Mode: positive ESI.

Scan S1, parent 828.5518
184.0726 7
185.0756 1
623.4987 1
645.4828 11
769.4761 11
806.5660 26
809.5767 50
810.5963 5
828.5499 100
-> Best ion formula, uncertain: C46H80NNaO8P+. This scan alone may not settle the call. Retention time: 6.1 min.

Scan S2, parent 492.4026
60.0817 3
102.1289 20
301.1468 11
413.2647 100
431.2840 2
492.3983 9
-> Best ion formula, uncertain: C30H54NO4+. This scan alone may not settle the call. Much of the strong signal is not assigned to this ion. Retention time: 8.4 min.

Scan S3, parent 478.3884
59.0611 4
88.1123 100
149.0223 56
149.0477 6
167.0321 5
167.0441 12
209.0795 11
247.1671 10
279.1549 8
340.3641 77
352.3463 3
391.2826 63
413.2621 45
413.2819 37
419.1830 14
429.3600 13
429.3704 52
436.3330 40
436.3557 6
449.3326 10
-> Best ion formula, uncertain: C29H52NO4+. This scan alone may not settle the call. Retention time: 5.4 min.

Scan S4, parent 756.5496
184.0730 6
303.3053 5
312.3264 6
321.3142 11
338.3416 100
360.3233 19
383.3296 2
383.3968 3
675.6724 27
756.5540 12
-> Best ion formula, uncertain: C42H79NO8P+. This scan alone may not settle the call. Confidence 0.75. Retention time: 4.5 min.
Peak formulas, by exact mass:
184.0730 = C5H15NO4P+
303.3053 = C22H39+
312.3264 = C20H42NO+
321.3142 = C22H41O+
338.3416 = C22H44NO+
756.5540 = C42H79NO8P+ precursor
Ranked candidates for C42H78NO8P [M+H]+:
CCCCCC=CCC=CCC=CCCCCCCCCC(=O)NCCOP(=O)(O)OCC(O)COC(=O)CCCCCCCCCCCCCC: 0.06
not listed: 0.94

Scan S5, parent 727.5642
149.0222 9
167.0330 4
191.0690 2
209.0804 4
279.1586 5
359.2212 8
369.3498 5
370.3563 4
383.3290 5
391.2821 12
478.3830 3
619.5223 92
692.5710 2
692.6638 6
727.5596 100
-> A weak lead: CE 20:4;O2, C47H76O4, [M+Na]+. This ion alone may not settle the call. Confidence 0.68. Retention time: 8.5 min.
Peak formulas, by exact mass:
149.0222 = C8H5O3+
209.0804 = C11H13O4+
279.1586 = C16H23O4+
727.5596 = C47H76NaO4+ precursor

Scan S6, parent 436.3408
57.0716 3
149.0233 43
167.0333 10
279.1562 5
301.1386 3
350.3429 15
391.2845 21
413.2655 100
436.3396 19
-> Composition C26H46NO4+; not identified further. Possibly formed in the source. Retention time: 5.2 min.

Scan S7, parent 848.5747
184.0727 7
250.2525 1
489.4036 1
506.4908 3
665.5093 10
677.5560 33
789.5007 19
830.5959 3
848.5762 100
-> Best ion formula, uncertain: C46H84NNaO9P+. Retention time: 5.5 min.

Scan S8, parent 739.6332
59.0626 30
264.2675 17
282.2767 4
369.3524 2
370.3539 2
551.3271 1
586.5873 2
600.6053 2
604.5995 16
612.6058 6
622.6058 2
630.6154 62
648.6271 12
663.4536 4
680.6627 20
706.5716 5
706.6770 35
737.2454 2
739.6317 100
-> Best ion formula, uncertain: C47H83N2O4+. This ion alone may not settle the call. Retention time: 8.5 min.

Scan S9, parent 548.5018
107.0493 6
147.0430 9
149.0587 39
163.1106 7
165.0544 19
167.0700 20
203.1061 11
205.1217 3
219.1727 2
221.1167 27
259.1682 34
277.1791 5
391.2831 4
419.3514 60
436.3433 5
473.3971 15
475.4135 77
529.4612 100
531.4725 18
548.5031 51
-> Best ion formula, uncertain: C35H66NO3+. Class: Fatty Acyls. This scan alone may not settle the call. Confidence 0.89. Retention time: 8.4 min.
Peak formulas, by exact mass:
107.0493 = C7H7O+
147.0430 = C9H7O2+
149.0587 = C9H9O2+
163.1106 = C11H15O+
165.0544 = C9H9O3+
167.0700 = C9H11O3+
203.1061 = C13H15O2+
221.1167 = C13H17O3+
259.1682 = C17H23O2+
277.1791 = C17H25O3+
419.3514 = C27H47O3+
475.4135 = C31H55O3+
548.5031 = C35H66NO3+ precursor

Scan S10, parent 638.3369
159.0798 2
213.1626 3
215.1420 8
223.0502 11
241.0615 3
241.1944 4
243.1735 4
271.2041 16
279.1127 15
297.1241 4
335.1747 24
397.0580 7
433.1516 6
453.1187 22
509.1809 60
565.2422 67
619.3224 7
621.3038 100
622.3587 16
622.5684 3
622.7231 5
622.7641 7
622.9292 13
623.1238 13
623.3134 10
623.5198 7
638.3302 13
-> Best ion formula, uncertain: C33H54NO7P2+. This ion alone may not settle the call. Retention time: 4.7 min.

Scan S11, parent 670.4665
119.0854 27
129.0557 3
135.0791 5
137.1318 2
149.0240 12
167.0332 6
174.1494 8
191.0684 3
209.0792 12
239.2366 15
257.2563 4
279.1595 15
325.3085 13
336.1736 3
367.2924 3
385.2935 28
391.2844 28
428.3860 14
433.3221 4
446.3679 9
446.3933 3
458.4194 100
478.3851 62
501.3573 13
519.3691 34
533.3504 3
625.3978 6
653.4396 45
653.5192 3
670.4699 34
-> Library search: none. Tentative formulas, best first: C40H64NO7+, score 0.73. Under C40H64NO7+: main product ions: 653.4396 C40H61O7+, 519.3691 C31H51O6+, 501.3573 C31H49O5+, 458.4194 C27H56NO4+, 391.2844 C24H39O4+, 385.2935 C22H41O5+, 325.3085 C21H41O2+, 279.1595 C16H23O4+, 239.2366 C16H31O+, 209.0792 C11H13O4+, 174.1494 C9H20NO2+, 167.0332 C8H7O4+, 149.0240 C8H5O3+, 119.0854 C9H11+. Losses from the precursor: NH3 to 653.4396. Retention time: 5.1 min.

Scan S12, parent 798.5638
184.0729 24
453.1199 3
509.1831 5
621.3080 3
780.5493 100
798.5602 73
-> C44H81NO9P+; most likely C44H80NO9P as [M+H]+. No structure assigned. Class: Glycerophospholipids. Confidence 0.88. Retention time: 4.8 min.
Peak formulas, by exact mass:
184.0729 = C5H15NO4P+
780.5493 = C44H79NO8P+
798.5602 = C44H81NO9P+ precursor

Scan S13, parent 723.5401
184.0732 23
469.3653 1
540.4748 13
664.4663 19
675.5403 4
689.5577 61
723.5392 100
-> Best ion formula, uncertain: C39H77N2NaO6P+. Retention time: 5.5 min.

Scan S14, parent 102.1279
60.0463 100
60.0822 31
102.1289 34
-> Best ion formula, uncertain: C6H16N+. Much of the strong signal is not assigned to this ion. Retention time: 5.4 min.

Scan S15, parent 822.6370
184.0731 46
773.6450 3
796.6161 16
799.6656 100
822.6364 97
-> Composition C48H89NO7P+; not identified further. Retention time: 7.7 min.

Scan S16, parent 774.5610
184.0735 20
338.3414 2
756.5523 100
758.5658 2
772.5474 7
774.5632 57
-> A weak lead: PC 34:2;O, C42H80NO9P, [M+H]+. This scan alone may not settle the call. Confidence 0.68. Retention time: 4.5 min.
Peak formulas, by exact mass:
184.0735 = C5H15NO4P+
756.5523 = C42H79NO8P+
774.5632 = C42H81NO9P+ precursor

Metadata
Source: Homo sapiens
Material: plasma
Project: Metabolomics Workbench ST000668 - GNPS - Diet manipulation on the lipidome
Tags: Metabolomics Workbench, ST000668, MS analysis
